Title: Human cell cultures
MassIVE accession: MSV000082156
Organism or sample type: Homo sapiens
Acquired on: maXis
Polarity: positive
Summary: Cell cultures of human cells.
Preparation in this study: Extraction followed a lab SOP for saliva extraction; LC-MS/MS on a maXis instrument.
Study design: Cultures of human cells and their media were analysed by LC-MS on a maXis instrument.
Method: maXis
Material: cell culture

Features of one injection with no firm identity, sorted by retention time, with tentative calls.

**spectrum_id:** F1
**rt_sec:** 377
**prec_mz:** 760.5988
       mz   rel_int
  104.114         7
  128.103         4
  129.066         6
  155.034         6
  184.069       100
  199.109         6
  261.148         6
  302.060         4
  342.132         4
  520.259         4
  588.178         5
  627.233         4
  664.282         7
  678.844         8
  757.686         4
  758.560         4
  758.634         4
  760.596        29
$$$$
Tentative composition C42H83NO8P+. This scan alone may not settle the call. Some main peaks are unassigned, so the spectrum may be mixed.

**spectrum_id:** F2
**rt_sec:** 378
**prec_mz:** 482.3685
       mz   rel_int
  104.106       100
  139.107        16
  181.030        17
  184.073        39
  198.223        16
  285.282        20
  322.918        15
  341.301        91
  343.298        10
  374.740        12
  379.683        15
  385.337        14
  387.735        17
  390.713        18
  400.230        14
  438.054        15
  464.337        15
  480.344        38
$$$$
Probably LPC O-16:0, C24H52NO6P, as [M+H]+. This scan alone may not settle the call. Estimated probability 0.74.

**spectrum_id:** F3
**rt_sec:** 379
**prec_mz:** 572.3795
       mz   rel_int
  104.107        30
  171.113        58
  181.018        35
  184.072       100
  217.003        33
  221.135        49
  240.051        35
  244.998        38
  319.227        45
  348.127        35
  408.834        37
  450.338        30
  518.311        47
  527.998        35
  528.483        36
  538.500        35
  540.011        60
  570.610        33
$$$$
The ion is C30H55NO7P+. This scan alone may not settle the call.

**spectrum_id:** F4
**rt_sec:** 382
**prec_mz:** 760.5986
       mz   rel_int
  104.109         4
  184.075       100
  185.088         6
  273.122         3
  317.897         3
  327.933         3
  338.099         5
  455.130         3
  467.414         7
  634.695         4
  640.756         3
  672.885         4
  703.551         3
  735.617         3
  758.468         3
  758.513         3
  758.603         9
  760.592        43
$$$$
A weak lead: PC 34:1, C42H82NO8P, [M+H]+. This scan alone may not settle the call. Estimated probability 0.64.

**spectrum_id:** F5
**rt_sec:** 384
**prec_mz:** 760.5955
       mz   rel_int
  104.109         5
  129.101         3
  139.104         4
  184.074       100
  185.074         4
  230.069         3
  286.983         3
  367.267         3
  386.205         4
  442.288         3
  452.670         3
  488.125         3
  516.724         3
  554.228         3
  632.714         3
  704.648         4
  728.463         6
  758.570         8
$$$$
Tentative composition C42H83NO8P+. Class: Glycerophospholipids. Estimated probability 0.74.

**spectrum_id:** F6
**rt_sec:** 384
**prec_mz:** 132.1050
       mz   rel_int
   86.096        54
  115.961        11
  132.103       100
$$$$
C6H14NO2+; most likely C6H13NO2 as [M+H]+. No structure assigned. Class: Carboxylic acids and derivatives. Estimated probability 0.71.
Chance of each structure for C6H13NO2 [M+H]+: 13% Isoleucine, CCC(C)C(N)C(=O)O; 5% Leucine, CC(C)CC(N)C(=O)O; 82% none of these

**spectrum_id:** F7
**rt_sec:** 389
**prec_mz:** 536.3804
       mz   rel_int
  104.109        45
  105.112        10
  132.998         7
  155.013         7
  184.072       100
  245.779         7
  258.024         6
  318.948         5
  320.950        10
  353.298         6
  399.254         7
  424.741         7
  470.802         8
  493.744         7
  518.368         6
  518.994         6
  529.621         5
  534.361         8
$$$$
Fragment formulas: 399.254 C18H40O7P+, 184.072 C5H15NO4P+, 104.109 C5H14NO+. A weak lead: LPC 19:1, C27H54NO7P, [M+H]+. Estimated probability 0.58.

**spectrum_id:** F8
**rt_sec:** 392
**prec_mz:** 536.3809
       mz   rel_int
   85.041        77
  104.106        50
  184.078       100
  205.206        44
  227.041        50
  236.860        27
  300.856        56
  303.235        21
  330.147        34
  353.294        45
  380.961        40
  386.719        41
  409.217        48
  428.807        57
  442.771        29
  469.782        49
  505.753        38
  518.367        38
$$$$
Tentative composition C27H55NO7P+. This scan alone may not settle the call.

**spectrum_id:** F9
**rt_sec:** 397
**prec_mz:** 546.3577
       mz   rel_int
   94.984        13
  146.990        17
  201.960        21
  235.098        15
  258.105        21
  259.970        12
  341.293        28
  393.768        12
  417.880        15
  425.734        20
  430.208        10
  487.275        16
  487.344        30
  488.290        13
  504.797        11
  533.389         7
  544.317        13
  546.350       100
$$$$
Tentative composition C26H54NNaO7P+. This scan alone may not settle the call.

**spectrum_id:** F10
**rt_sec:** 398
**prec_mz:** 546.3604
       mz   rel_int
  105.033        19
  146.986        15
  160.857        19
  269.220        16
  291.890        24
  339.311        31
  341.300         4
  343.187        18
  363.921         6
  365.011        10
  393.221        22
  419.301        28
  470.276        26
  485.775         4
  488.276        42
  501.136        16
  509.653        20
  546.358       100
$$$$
The ion is C26H54NNaO7P+. This scan alone may not settle the call.

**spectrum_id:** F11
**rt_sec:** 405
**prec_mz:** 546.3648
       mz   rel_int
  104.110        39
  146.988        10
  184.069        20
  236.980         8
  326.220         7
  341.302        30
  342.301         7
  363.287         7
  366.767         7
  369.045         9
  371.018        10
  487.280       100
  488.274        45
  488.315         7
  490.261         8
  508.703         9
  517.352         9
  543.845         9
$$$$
Tentative composition C28H53NO7P+. This scan alone may not settle the call. Estimated probability 0.62.

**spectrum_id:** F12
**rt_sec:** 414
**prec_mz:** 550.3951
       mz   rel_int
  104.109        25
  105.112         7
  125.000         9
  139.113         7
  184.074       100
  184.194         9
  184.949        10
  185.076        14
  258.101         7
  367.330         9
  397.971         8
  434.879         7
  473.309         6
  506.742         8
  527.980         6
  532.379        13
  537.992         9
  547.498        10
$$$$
Fragments: 532.379 C28H55NO6P+, 184.074 C5H15NO4P+, 104.109 C5H14NO+. C28H57NO7P+; most likely C28H56NO7P as [M+H]+. No structure assigned. Class: Glycerophospholipids. Estimated probability 0.91.

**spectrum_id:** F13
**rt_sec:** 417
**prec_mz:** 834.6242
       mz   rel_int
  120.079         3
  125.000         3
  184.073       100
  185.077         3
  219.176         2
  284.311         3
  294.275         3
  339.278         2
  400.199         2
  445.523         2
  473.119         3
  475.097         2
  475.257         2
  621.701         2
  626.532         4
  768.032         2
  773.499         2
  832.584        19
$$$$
Tentative composition C47H90KNO6P+. This ion alone may not settle the call. Estimated probability 0.52.

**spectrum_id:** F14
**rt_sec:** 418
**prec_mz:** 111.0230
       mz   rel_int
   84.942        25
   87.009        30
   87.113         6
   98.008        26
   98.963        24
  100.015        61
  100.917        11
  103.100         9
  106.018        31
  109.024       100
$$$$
Unassigned.

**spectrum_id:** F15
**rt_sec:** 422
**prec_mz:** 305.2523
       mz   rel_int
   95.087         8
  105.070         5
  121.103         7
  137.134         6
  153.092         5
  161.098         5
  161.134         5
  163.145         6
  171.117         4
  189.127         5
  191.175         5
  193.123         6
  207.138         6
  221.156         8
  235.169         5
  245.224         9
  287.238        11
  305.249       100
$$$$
Assigned ions: 287.238 C20H31O+, 221.156 C14H21O2+, 95.087 C7H11+. A weak lead: FA 20:4, C20H32O2, [M+H]+. Estimated probability 0.63.

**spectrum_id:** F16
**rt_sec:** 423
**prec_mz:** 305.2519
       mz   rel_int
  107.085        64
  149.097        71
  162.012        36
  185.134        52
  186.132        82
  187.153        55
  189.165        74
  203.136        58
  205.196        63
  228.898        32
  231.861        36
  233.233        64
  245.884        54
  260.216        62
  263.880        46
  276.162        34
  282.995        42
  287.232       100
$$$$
The ion is C20H33O2+. This scan alone may not settle the call.

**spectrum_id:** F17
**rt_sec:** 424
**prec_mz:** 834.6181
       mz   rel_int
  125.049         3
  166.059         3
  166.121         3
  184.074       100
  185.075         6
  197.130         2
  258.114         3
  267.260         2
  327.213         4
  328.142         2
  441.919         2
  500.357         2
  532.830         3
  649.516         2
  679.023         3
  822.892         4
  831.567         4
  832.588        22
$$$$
Tentative composition C47H90KNO6P+. This ion alone may not settle the call. Estimated probability 0.73.

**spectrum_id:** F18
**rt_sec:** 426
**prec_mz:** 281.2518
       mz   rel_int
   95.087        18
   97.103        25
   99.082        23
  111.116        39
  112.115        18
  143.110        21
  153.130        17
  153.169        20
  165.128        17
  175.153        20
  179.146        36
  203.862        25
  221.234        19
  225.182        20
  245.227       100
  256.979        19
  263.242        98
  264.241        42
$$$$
Assigned ions: 245.227 C18H29+, 111.116 C8H15+. Tentative composition C18H33O2+.

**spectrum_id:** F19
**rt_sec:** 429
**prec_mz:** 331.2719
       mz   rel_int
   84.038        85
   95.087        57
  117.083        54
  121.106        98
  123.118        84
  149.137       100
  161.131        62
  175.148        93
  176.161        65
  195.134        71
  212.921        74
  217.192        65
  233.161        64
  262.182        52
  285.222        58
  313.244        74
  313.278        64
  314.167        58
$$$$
By mass alone: 123.118 C9H15+, 95.087 C7H11+.

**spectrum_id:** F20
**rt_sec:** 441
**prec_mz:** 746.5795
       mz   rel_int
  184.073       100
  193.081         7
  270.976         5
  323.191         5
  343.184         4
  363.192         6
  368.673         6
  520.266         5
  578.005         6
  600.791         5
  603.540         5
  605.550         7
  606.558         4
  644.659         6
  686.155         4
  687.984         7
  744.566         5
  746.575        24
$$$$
Fragments: 606.558 C35H77NO4P+, 603.540 C39H71O4+, 184.073 C5H15NO4P+. Tentative composition C41H81NO8P+. Estimated probability 0.58.

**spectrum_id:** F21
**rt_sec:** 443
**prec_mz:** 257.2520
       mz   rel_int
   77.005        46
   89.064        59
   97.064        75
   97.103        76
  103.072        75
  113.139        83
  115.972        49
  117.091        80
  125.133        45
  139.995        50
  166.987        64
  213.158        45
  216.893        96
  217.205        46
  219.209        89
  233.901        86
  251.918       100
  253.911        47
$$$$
Tentative composition C16H33O2+. This scan alone may not settle the call.

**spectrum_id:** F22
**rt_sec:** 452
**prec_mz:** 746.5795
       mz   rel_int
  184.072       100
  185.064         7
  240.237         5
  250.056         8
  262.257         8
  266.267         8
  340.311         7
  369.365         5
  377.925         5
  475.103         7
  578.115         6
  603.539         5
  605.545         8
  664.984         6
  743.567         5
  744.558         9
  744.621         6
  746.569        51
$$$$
Assigned ions: 603.539 C39H71O4+, 262.257 C18H32N+, 184.072 C5H15NO4P+. Tentative composition C41H81NO8P+. Estimated probability 0.58.

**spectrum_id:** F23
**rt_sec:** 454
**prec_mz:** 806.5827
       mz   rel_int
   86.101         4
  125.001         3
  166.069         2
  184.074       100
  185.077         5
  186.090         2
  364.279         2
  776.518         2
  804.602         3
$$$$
A weak lead: PC 38:6, C46H80NO8P, [M+H]+. This scan alone may not settle the call. Estimated probability 0.62.

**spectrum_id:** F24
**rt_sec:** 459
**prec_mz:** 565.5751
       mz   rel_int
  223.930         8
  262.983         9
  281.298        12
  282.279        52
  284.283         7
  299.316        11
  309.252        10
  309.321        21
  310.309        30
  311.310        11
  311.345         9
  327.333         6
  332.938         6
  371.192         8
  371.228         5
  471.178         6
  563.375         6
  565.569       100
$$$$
[M+H]+ of C36H72N2O2; a weak lead is N-[2-(hexadecanoylamino)ethyl]octadecanamide, CCCCCCCCCCCCCCCCCC(=O)NCCNC(=O)CCCCCCCCCCCCCCC or something close to it. This scan alone may not settle the call. Estimated probability 0.69.
Chance of each structure for C36H72N2O2 [M+H]+: 69% N-[2-(hexadecanoylamino)ethyl]octadecanamide, CCCCCCCCCCCCCCCCCC(=O)NCCNC(=O)CCCCCCCCCCCCCCC; 31% none of these

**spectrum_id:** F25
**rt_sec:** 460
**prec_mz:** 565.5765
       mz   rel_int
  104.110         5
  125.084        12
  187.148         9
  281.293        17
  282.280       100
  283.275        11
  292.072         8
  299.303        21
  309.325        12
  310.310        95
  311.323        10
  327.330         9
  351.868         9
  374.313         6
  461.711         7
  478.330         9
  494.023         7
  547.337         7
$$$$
[M+H]+ of C36H72N2O2; a weak lead is N-[2-(hexadecanoylamino)ethyl]octadecanamide, CCCCCCCCCCCCCCCCCC(=O)NCCNC(=O)CCCCCCCCCCCCCCC or something close to it. This scan alone may not settle the call. Estimated probability 0.56.
Chance of each structure for C36H72N2O2 [M+H]+: 56% N-[2-(hexadecanoylamino)ethyl]octadecanamide, CCCCCCCCCCCCCCCCCC(=O)NCCNC(=O)CCCCCCCCCCCCCCC; 44% none of these
